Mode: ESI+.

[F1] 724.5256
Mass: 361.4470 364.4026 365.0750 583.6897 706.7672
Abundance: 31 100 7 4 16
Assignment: Ion formula probably C41H75NO7P+. This scan alone may not settle the call. Some main peaks are unassigned, so the spectrum may be mixed. RT 3396 s.

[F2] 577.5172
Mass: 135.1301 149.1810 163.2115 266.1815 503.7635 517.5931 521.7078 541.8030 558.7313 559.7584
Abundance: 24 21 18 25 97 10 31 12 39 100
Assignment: Composition C37H69O4+; not identified further. This scan alone may not settle the call. RT 3398 s.

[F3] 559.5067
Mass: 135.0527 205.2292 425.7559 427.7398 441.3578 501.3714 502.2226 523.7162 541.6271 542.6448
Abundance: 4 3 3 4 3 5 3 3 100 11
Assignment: Composition C37H67O3+; not identified further. Another ion of the same compound would help confirm this. Some main peaks are unassigned, so the spectrum may be mixed. RT 3400 s.

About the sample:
Sample origin: Homo sapiens
Acquired on: LTQ Orbitrap Velos
This injection: material: primary human airway epithelial cells; treatment: icMERS-CoV infection; method: lipidomics LC-MS/MS positive mode, HSS T3 column, LTQ Orbitrap Velos; time: 36 h
Dataset: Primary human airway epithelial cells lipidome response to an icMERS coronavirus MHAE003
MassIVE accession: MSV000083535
